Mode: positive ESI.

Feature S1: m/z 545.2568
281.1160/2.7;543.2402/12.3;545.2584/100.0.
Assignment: Best ion formula, uncertain: C24H42NaO12+. RT = 3.5 min

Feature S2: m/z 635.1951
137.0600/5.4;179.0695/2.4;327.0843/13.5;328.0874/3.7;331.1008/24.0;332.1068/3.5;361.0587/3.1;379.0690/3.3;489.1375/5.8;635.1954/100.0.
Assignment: [M+Na]+ of C28H36O15; a weak lead is Neohesperidin dihydrochalcone, COc1ccc(CCC(=O)c2c(O)cc(OC3OC(CO)C(O)C(O)C3OC3OC(C)C(O)C(O)C3O)cc2O)cc1O or something close to it. Likely class: Flavonoids. Estimated probability 0.59. RT = 4.4 min.
Possible structures for C28H36O15 [M+Na]+ (probability): Neohesperidin dihydrochalcone, COc1ccc(CCC(=O)c2c(O)cc(OC3OC(CO)C(O)C(O)C3OC3OC(C)C(O)C(O)C3O)cc2O)cc1O (59%); COc1cc(CCC(=O)c2c(O)cc(OC3OC(CO)C(O)C(O)C3OC3OC(C)C(O)C(O)C3O)cc2O)ccc1O (23%); COc1ccc(CCC(=O)c2c(O)cc(OC3C(OC4C(O)OC(CO)C(O)C4O)OC(C)C(O)C3O)cc2O)cc1O (3%); none of these (15%)
Annotated peaks: 137.0600 C8H9O2+; 179.0695 C10H11O3+; 327.0843 C16H16NaO6+; 331.1008 C12H20NaO9+; 361.0587 C8H18NaO14+; 489.1375 C22H26NaO11+; 635.1954 precursor

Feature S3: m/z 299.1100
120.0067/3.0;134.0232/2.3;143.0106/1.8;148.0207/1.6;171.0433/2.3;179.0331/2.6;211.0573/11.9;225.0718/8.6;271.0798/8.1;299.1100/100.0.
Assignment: Tentatively Triethyl citrate, CCOC(=O)CC(O)(CC(=O)OCC)C(=O)OCC (C12H20O7, [M+Na]+). Estimated probability 0.58. RT = 4.8 min.
Possible structures for C12H20O7 [M+Na]+ (probability): Triethyl citrate, CCOC(=O)CC(O)(CC(=O)OCC)C(=O)OCC (58%); none of these (42%)
Annotated peaks: 179.0331 C9H7O4+; 211.0573 C8H12NaO5+ loss of C4H8O2; 271.0798 C10H16NaO7+ loss of C2H4; 299.1100 precursor

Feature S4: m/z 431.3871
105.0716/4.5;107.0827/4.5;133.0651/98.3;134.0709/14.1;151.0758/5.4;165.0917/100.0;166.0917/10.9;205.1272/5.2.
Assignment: C29H51O2+; most likely C29H50O2 as [M+H]+. No structure assigned. Likely class: Prenol lipids. A better scan would help confirm this. Estimated probability 0.88. RT = 6.2 min.
Possible structures for C29H50O2 [M+H]+ (probability): alpha-Tocopherol, Cc1c(C)c2c(c(C)c1O)CCC(C)(CCCC(C)CCCC(C)CCCC(C)C)O2 (28%); COc1cc2c(c(C)c1C)OC(C)(CCCC(C)CCCC(C)CCCC(C)C)CC2 (8%); 2-hexadecyl-2,5,7,8-tetramethyl-3,4-dihydrochromen-6-ol, CCCCCCCCCCCCCCCCC1(C)CCc2c(C)c(O)c(C)c(C)c2O1 (7%); Cc1c(C)c2c(c(C)c1O)CC(CCCC(C)CCCC(C)CCCC(C)C)C(C)O2 (6%); Cc1c(C)c2c(c(C)c1O)CCC(C)(CC(C)(C)CC(C)CC(C)(C)CCC(C)C)O2 (4%); none of these (47%)
Annotated peaks: 133.0651 C9H9O+; 151.0758 C9H11O2+

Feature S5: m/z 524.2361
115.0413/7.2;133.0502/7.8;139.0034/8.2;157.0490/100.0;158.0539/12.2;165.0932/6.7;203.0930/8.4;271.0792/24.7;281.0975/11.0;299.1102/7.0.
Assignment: C22H38NO13+; most likely C22H34O13 as [M+NH4]+. No structure assigned. This ion alone may not settle the call. Estimated probability 0.75. RT = 6.4 min.
Annotated peaks: 133.0502 C5H9O4+; 157.0490 C7H9O4+; 281.0975 C21H13O+

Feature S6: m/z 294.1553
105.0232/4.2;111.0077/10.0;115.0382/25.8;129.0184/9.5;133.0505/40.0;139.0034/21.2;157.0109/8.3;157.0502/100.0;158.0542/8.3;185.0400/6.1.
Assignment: Likely Triethyl citrate, CCOC(=O)CC(O)(CC(=O)OCC)C(=O)OCC or a close isomer (C12H20O7, [M+NH4]+). Estimated probability 0.75. RT = 6.6 min.
Possible structures for C12H20O7 [M+NH4]+ (probability): Triethyl citrate, CCOC(=O)CC(O)(CC(=O)OCC)C(=O)OCC (43%); none of these (57%)
Annotated peaks: 111.0077 C5H3O3+; 115.0382 C5H7O3+; 129.0184 C5H5O4+; 133.0505 C5H9O4+; 157.0502 C7H9O4+

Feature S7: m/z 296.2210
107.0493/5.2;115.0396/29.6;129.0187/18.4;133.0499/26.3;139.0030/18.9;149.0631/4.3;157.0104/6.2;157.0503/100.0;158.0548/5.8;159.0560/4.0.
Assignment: Fragments with one fitting formula: 115.0396 C5H7O3+, 107.0493 C7H7O+. RT = 6.7 min

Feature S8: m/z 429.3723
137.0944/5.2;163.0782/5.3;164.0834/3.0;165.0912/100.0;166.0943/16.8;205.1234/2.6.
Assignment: C29H49O2+; most likely C29H48O2 as [M+H]+. No structure assigned. Estimated probability 0.85. RT = 7.7 min.
Possible structures for C29H48O2 [M+H]+ (probability): Cc1c(C)c2c(c(C)c1O)CCC(C)(C=CCC(C)CCCC(C)CCCC(C)C)O2 (19%); Cc1c(C)c2c(c(C)c1O)CCC(C)(CCCC(C)CCCC(C)CCC1CC1C)O2 (5%); C=C(C)C(CCC(C)CCCC(C)C)CCC1(C)CCc2c(C)c(O)c(C)c(C)c2O1 (4%); CCCCCCCCCCCCCC=CCC1(C)CCc2c(C)c(O)c(C)c(C)c2O1 (3%); none of these (69%)

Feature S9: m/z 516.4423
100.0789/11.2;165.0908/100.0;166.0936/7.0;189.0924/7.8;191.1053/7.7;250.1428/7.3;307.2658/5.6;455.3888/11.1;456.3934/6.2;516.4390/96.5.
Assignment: Candidate ion formulas, none certain: C33H58NO3+, score 0.72. The first would be C33H57NO3 as [M+H]+. If C33H58NO3+: fragments: 455.3888 C31H51O2+, 250.1428 C14H20NO3+. RT = 8.6 min

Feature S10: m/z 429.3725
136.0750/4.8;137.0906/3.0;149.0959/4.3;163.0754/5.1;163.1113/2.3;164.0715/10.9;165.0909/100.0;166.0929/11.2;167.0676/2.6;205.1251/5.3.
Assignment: Composition C29H49O2+; not identified further. A better scan would help confirm this. Estimated probability 0.94. RT = 8.7 min.
Possible structures for C29H48O2 [M+H]+ (probability): C=C(C)CCCC(C)CCCC(C)CCCC1(C)CCc2c(C)c(O)c(C)c(C)c2O1 (30%); C=C(C)C(CCC(C)CCCC(C)C)CCC1(C)CCc2c(C)c(O)c(C)c(C)c2O1 (3%); none of these (67%)
Annotated peaks: 149.0959 C10H13O+; 163.0754 C10H11O2+

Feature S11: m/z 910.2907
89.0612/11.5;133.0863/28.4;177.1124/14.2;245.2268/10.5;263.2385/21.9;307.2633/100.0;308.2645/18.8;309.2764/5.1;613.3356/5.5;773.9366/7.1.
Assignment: No confident match or formula. RT = 9.0 min

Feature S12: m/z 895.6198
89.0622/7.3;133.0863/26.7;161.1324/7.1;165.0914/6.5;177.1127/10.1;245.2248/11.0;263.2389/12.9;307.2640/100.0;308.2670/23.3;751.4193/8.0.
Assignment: Fragments with one fitting formula: 161.1324 C12H17+. RT = 9.0 min

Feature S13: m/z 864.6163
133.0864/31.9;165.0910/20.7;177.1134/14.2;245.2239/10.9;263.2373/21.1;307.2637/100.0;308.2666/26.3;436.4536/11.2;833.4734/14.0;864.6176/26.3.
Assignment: No confident match or formula. RT = 9.1 min

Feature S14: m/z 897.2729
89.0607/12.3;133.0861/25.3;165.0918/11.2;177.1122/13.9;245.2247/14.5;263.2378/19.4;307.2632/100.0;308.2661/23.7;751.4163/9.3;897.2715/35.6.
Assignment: No confident match or formula. RT = 9.2 min

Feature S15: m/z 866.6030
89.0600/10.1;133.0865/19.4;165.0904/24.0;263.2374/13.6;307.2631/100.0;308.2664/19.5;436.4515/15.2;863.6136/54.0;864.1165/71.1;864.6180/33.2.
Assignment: Fragments with one fitting formula: 89.0600 C4H9O2+. RT = 9.3 min

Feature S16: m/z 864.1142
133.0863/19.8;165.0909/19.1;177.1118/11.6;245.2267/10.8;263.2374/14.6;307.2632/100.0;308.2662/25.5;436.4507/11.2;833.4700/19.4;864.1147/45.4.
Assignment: Unassigned. RT = 9.5 min

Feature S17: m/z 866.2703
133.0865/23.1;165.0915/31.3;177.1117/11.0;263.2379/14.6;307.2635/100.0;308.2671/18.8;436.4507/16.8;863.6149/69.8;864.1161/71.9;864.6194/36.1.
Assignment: No confident match or formula. RT = 9.5 min

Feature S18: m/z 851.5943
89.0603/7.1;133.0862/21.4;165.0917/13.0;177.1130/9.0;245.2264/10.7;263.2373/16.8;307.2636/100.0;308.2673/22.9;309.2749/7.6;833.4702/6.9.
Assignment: Fragments with one fitting formula: 89.0603 C4H9O2+. RT = 9.5 min

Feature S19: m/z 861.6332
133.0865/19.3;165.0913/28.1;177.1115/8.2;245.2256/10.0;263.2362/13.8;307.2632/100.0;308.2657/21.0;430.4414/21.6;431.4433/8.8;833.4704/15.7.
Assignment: Best ion formula, uncertain: C46H90N2O10P+. This ion alone may not settle the call. Estimated probability 0.68. RT = 9.6 min.
Annotated peaks: 430.4414 C30H56N+

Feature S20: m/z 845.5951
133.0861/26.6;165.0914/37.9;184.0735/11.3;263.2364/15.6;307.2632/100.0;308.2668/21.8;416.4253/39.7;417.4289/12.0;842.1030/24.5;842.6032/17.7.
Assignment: Unknown. RT = 9.6 min

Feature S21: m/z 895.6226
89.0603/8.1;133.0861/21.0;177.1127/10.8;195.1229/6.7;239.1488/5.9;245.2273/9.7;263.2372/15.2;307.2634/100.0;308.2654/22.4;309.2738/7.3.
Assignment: Fragments with one fitting formula: 89.0603 C4H9O2+. RT = 9.8 min

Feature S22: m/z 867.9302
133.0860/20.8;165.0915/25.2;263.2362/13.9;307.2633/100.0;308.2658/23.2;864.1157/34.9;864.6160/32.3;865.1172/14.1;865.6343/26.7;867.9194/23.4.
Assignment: Not annotated. RT = 9.8 min

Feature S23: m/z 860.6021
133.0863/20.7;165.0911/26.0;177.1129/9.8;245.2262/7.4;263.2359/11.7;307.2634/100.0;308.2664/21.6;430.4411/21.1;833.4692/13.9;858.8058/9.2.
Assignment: Unknown. RT = 9.8 min

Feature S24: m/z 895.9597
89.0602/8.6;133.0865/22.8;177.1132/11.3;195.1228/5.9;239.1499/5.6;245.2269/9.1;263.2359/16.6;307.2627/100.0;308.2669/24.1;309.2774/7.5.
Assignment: Fragments with one fitting formula: 89.0602 C4H9O2+. RT = 9.8 min

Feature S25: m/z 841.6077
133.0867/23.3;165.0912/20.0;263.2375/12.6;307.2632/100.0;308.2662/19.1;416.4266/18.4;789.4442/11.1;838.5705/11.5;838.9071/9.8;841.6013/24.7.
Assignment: Best ion formula, uncertain: C46H86N2O9P+. This ion alone may not settle the call. Estimated probability 0.83. RT = 9.9 min.
Annotated peaks: 416.4266 C29H54N+; 841.6013 precursor

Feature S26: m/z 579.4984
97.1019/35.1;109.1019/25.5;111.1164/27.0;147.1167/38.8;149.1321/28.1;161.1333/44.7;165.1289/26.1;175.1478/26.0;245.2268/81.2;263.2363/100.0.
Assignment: [M+H]+ of C36H66O5; a weak lead is CCCCCCC(O)CC=CCCCCCCCC(=O)OC(CC=CCCCCCCCC(=O)O)CCCCCC or something close to it. Estimated probability 0.52. RT = 10.0 min.
Possible structures for C36H66O5 [M+H]+ (probability): CCCCCCC(O)CC=CCCCCCCCC(=O)OC(CC=CCCCCCCCC(=O)O)CCCCCC (10%); CCCCCCC(CC=CCCCCCCCC(=O)O)OC(CC=CCCCCCCCC(=O)O)CCCCCC (7%); CCCCCC=CCC(CCCCCCCCC(=O)O)OC(CC=CCCCCC)CCCCCCCCC(=O)O (5%); 10-[(Z)-10-hydroxyoctadec-12-enoyl]oxyoctadec-12-enoic acid, CCCCCC=CCC(O)CCCCCCCCC(=O)OC(CC=CCCCCC)CCCCCCCCC(=O)O (4%); CCCCCC=CCCC(CCCCCCCC(=O)O)OC(CCC=CCCCCC)CCCCCCCC(=O)O (3%); none of these (71%)
Annotated peaks: 97.1019 C7H13+; 109.1019 C8H13+; 111.1164 C8H15+; 147.1167 C11H15+; 149.1321 C11H17+; 161.1333 C12H17+; 175.1478 C13H19+

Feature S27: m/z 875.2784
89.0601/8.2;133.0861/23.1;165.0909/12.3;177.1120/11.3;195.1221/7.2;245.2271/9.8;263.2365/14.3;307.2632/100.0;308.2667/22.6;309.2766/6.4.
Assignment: Fragments with one fitting formula: 89.0601 C4H9O2+. RT = 10.0 min

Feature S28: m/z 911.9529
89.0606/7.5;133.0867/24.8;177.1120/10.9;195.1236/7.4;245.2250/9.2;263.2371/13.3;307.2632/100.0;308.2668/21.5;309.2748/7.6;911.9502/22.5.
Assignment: Fragments with one fitting formula: 89.0606 C4H9O2+. RT = 10.0 min

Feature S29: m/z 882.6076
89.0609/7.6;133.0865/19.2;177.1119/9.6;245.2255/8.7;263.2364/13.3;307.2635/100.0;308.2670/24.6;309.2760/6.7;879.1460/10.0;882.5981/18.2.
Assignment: A weak lead: PI 36:1, C45H85O13P, [M+NH4]+. This ion alone may not settle the call. Estimated probability 0.68. RT = 10.1 min

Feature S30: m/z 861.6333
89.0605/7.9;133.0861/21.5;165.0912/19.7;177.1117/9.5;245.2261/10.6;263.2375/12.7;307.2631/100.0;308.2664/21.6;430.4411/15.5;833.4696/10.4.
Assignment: Fragments with one fitting formula: 89.0605 C4H9O2+. RT = 10.3 min

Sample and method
Source given for the study: food metagenome
Acquired on: maXis
Sample metadata: food category: beverage_nonalcoholic; material: beverage; method: C18 reverse phase UHPLC, ESI positive, Bruker maXis impact HD; setting: liquid; extract: ethanol-water (9:1)
Title: GFOP - Food - Beverage - Data set 1
